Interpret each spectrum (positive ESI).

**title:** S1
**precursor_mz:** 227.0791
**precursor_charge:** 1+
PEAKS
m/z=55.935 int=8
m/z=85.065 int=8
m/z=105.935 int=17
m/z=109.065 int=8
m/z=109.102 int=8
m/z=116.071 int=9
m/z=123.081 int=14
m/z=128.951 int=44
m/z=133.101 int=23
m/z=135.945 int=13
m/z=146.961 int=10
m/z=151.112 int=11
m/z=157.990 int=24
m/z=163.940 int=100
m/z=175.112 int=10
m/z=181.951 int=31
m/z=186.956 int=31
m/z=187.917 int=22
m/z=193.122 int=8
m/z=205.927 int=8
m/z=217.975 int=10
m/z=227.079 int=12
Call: Tentative composition C11H12N2NaO2+. Some main peaks are unassigned, so the spectrum may be mixed. RT 1.1 min.

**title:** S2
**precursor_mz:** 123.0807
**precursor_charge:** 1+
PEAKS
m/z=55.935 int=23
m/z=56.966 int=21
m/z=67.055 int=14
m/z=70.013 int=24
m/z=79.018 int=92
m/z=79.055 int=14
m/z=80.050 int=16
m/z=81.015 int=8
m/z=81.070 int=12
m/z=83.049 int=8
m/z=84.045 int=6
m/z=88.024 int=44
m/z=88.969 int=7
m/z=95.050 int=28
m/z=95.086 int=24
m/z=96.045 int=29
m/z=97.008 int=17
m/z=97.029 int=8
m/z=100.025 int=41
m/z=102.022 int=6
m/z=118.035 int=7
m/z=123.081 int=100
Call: Likely formula C8H10O ([M+H]+, ion C8H11O+). RT 1.1 min.

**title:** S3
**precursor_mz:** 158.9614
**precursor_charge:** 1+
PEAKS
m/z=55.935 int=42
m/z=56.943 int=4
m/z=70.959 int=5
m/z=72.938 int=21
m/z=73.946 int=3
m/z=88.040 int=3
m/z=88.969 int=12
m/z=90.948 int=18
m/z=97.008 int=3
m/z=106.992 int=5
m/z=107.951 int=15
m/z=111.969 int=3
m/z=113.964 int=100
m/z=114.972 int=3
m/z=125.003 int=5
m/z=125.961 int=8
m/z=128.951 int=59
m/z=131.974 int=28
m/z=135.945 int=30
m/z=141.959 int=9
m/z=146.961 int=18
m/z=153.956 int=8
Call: Reads as inorganic or metal-containing ion. RT 1.1 min.

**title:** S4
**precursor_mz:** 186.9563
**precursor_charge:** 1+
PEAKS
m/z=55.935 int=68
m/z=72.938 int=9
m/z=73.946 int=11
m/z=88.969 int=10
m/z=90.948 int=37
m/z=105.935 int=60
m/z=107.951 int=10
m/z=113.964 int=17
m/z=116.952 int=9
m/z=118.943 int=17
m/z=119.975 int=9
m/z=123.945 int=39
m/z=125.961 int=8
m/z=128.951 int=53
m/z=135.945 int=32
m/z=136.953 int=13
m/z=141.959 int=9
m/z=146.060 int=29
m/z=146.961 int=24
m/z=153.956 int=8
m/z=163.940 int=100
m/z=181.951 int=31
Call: Reads as inorganic or metal-containing ion. RT 1.1 min.

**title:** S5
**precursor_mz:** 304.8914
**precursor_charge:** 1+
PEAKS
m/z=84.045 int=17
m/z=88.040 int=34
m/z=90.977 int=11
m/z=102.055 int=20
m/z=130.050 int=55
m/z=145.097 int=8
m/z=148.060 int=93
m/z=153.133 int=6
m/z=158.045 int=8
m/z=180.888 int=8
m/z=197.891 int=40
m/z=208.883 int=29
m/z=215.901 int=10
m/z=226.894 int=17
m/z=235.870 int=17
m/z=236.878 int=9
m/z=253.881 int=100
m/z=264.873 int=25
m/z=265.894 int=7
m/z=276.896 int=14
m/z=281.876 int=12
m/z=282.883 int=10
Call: Reads as inorganic or metal-containing ion. RT 1.1 min.

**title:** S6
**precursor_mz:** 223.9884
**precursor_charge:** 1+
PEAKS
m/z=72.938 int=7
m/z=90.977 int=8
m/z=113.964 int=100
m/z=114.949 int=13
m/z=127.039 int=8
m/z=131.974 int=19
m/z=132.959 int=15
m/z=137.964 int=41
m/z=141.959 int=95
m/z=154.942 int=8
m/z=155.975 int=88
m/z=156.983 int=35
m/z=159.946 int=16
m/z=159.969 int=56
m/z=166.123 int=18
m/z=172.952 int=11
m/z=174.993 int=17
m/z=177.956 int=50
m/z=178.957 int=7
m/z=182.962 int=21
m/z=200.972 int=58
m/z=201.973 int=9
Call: Reads as inorganic or metal-containing ion. RT 1.1 min.

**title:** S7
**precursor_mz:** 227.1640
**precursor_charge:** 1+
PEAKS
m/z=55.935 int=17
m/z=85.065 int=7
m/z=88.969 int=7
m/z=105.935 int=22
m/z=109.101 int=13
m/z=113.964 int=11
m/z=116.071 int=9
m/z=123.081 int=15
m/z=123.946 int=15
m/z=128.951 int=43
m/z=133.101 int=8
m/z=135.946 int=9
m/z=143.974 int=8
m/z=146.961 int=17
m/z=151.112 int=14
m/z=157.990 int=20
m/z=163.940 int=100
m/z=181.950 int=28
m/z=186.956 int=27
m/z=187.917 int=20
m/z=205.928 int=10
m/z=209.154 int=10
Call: Likely formula C13H22O3 ([M+H]+, ion C13H23O3+). Some main peaks are unassigned, so the spectrum may be mixed. RT 1.2 min.

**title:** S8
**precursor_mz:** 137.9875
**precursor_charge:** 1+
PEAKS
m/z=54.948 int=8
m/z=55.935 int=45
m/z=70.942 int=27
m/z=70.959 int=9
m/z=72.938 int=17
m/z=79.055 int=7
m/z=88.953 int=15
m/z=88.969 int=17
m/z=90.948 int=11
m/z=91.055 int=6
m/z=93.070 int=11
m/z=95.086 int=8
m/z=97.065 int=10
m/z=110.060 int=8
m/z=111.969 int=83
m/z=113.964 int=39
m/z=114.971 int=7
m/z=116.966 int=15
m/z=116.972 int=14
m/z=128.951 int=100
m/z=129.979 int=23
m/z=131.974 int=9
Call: Reads as inorganic or metal-containing ion. RT 1.2 min.

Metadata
Organism: Homo sapiens
Mass spectrometer: Q Exactive
Study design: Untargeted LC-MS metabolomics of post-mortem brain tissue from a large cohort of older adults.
Material: brain tissue
Data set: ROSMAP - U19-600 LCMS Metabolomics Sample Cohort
